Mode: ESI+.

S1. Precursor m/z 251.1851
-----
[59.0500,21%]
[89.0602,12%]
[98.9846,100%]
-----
Ion formula C12H27O5+; adduct and structure open. Some main peaks are unassigned, so the spectrum may be mixed. tR 41.4 min.

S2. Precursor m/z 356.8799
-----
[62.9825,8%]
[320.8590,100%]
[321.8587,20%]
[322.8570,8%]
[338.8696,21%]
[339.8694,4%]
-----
Likely inorganic or metal-containing ion. Estimated probability 0.80. tR 41.5 min.

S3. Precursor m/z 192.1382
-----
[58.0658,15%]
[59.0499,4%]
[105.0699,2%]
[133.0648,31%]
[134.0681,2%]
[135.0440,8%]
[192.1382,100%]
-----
C12H18NO+; most likely C12H17NO as [M+H]+. No structure assigned. Estimated probability 0.75. tR 41.5 min.
Annotated peaks: 58.0658: C3H8N+; 59.0499: C3H7O+; 105.0699: C8H9+; 133.0648: C9H9O+; 192.1382: C12H18NO+ precursor

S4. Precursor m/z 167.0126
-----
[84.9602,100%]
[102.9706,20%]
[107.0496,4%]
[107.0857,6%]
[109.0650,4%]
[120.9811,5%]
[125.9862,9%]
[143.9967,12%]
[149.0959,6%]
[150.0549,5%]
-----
Likely inorganic or metal-containing ion. Estimated probability 0.80. tR 41.5 min.

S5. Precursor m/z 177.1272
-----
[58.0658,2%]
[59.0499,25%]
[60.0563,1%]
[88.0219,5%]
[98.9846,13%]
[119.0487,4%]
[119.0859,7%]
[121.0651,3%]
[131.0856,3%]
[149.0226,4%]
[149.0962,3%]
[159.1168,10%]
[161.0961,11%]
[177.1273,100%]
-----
C12H17O+; most likely C12H16O as [M+H]+. No structure assigned. Estimated probability 0.89. tR 41.5 min.
Annotated peaks: 59.0499: C3H7O+; 119.0487: C8H7O+; 119.0859: C9H11+; 121.0651: C8H9O+; 131.0856: C10H11+; 149.0962: C10H13O+; 159.1168: C12H15+; 161.0961: C11H13O+; 177.1273: C12H17O+ precursor

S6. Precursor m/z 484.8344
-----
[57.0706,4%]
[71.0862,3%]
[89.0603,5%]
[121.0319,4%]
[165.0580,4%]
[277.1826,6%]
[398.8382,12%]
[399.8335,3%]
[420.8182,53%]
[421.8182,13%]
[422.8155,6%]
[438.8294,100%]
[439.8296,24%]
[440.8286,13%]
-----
Likely inorganic or metal-containing ion. Estimated probability 0.80. tR 41.6 min.

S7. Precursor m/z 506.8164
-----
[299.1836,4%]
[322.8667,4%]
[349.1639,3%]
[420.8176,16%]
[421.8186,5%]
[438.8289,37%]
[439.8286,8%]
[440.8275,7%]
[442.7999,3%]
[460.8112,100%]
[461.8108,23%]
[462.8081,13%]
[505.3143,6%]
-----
Likely inorganic or metal-containing ion. Estimated probability 0.80. tR 41.6 min.

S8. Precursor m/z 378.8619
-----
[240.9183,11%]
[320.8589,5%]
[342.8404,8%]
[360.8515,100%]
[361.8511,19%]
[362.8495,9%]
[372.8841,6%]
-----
Likely inorganic or metal-containing ion. Estimated probability 0.80. tR 41.7 min.

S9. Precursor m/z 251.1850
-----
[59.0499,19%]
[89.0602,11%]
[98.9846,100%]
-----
Ion formula C12H27O5+; adduct and structure open. Some main peaks are unassigned, so the spectrum may be mixed. tR 41.8 min.

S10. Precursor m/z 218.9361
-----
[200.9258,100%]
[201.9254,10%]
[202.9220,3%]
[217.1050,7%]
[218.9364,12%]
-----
Likely inorganic or metal-containing ion. Estimated probability 0.80. tR 42.0 min.

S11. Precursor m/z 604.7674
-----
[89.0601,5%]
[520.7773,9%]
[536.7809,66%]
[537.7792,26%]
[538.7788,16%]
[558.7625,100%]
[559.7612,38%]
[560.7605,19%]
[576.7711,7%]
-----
Likely inorganic or metal-containing ion. Estimated probability 0.80. tR 42.0 min.

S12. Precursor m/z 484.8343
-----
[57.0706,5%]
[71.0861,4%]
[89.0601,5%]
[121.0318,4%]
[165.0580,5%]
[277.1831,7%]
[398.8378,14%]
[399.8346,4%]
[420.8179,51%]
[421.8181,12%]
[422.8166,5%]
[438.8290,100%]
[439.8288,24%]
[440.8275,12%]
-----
Likely inorganic or metal-containing ion. Estimated probability 0.80. tR 42.1 min.

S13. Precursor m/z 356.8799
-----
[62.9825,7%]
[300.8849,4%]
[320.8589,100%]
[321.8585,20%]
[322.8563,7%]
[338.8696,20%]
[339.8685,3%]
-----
Likely inorganic or metal-containing ion. Estimated probability 0.80. tR 42.1 min.

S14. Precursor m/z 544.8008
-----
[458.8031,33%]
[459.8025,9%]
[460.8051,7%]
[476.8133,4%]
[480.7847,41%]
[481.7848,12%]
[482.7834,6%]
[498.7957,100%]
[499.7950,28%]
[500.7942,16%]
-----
Likely inorganic or metal-containing ion. Estimated probability 0.80. tR 42.3 min.

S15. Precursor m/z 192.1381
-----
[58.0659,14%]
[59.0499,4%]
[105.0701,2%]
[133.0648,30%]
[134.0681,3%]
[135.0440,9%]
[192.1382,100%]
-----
C12H18NO+; most likely C12H17NO as [M+H]+. No structure assigned. Estimated probability 0.75. tR 42.4 min.
Annotated peaks: 58.0659: C3H8N+; 59.0499: C3H7O+; 105.0701: C8H9+; 133.0648: C9H9O+; 192.1382: C12H18NO+ precursor

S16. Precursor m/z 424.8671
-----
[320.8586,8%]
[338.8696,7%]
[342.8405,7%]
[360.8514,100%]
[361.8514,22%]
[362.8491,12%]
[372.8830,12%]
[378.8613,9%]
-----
Likely inorganic or metal-containing ion. Estimated probability 0.80. tR 42.4 min.

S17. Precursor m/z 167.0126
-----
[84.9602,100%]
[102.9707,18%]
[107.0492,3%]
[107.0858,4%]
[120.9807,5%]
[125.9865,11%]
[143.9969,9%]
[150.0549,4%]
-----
Probably not a sample metabolite as such: calcium adduct ion, CaC3H8N2O2Na+. Estimated probability 0.86. tR 42.4 min.

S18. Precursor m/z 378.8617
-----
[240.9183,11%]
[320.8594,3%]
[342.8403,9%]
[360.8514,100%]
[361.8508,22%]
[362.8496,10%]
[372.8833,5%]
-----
Likely inorganic or metal-containing ion. Estimated probability 0.80. tR 42.4 min.

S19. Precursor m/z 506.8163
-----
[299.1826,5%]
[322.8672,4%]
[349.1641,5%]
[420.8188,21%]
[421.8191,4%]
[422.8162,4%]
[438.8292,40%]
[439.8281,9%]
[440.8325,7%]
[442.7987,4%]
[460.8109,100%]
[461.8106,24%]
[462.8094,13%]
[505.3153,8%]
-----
Likely inorganic or metal-containing ion. Estimated probability 0.80. tR 42.5 min.

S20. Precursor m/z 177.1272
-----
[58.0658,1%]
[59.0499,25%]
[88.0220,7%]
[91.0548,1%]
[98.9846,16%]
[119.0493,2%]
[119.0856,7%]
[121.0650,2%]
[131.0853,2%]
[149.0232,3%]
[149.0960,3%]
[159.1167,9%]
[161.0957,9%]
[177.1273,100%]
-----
C12H17O+; most likely C12H16O as [M+H]+. No structure assigned. Estimated probability 0.89. tR 42.6 min.
Annotated peaks: 59.0499: C3H7O+; 91.0548: C7H7+; 119.0493: C8H7O+; 119.0856: C9H11+; 121.0650: C8H9O+; 131.0853: C10H11+; 149.0960: C10H13O+; 159.1167: C12H15+; 161.0957: C11H13O+; 177.1273: C12H17O+ precursor

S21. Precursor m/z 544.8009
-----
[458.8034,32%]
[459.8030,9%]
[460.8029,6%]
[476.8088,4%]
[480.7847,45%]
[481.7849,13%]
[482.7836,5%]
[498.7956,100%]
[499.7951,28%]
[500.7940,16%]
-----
Likely inorganic or metal-containing ion. Estimated probability 0.80. tR 42.8 min.

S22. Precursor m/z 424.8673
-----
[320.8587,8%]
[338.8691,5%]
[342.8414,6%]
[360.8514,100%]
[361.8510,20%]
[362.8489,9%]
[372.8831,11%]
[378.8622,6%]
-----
Likely inorganic or metal-containing ion. Estimated probability 0.80. tR 42.8 min.

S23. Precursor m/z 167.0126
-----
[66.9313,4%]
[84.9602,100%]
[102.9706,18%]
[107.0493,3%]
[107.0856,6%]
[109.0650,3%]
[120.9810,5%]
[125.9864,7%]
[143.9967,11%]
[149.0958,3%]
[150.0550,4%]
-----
Likely inorganic or metal-containing ion. Estimated probability 0.80. tR 42.8 min.

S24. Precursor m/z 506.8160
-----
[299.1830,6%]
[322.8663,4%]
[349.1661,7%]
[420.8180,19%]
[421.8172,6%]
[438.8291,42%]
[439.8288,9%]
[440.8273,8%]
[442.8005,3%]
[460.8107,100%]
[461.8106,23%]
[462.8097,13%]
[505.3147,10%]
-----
Likely inorganic or metal-containing ion. Estimated probability 0.80. tR 42.9 min.

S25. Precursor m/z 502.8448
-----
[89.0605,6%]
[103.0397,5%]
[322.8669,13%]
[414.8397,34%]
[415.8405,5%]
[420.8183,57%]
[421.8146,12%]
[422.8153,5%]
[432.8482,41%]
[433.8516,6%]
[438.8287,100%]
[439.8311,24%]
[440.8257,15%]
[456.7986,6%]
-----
Likely inorganic or metal-containing ion. Estimated probability 0.80. tR 42.9 min.

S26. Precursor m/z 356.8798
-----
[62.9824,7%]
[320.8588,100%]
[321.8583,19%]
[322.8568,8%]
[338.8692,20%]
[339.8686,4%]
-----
Likely inorganic or metal-containing ion. Estimated probability 0.80. tR 43.0 min.

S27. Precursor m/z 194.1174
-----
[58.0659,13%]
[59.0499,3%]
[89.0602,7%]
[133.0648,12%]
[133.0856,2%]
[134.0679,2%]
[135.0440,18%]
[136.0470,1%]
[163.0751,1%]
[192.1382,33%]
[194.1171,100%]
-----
C11H16NO2+; most likely C11H15NO2 as [M+H]+. No structure assigned. Estimated probability 0.80. tR 43.0 min.
Annotated peaks: 58.0659: C3H8N+; 59.0499: C3H7O+; 133.0648: C9H9O+; 135.0440: C8H7O2+; 194.1171: C11H16NO2+ precursor
Possible structures for C11H15NO2 [M+H]+ (probability): 3,4-Methylenedioxy-N-methylamphetamine (MDMA), CNC(C)Cc1ccc2c(c1)OCO2, p=44%; 1,3-Benzodioxolylbutanamine, CCC(N)Cc1ccc2c(c1)OCO2, p=6%; other, p=50%

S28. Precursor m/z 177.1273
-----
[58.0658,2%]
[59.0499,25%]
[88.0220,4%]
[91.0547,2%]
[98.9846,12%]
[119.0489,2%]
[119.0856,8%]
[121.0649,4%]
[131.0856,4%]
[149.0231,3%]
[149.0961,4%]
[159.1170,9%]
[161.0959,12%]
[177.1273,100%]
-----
C12H17O+; most likely C12H16O as [M+H]+. No structure assigned. Estimated probability 0.89. tR 43.0 min.
Annotated peaks: 59.0499: C3H7O+; 91.0547: C7H7+; 119.0489: C8H7O+; 119.0856: C9H11+; 121.0649: C8H9O+; 131.0856: C10H11+; 149.0961: C10H13O+; 159.1170: C12H15+; 161.0959: C11H13O+; 177.1273: C12H17O+ precursor

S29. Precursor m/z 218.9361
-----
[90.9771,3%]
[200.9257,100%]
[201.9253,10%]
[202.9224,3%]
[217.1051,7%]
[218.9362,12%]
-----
Likely inorganic or metal-containing ion. Estimated probability 0.80. tR 43.3 min.

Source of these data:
Species: Thalassiosira weissflogii
Acquired on: Q Exactive Plus
Study design: A mannose-rich polymer (slime) from the diatom Thalassiosira weissflogii was partly hydrolyzed with mild acid or hydrogen peroxide and compared with an untreated control. The aim is to characterise the polysaccharide by its sugar fragments using HILIC LC-MS/MS.
Sample metadata: material: mannose-rich polymer (slime); treatment: hydrogen peroxide hydrolysis (3% H2O2, 50 C, 8 h)
Study: Cut slime Mannose partlial hydrolysis 1-10dilution LC-MS HILIC Orbitrap pos+neg MSMStop5
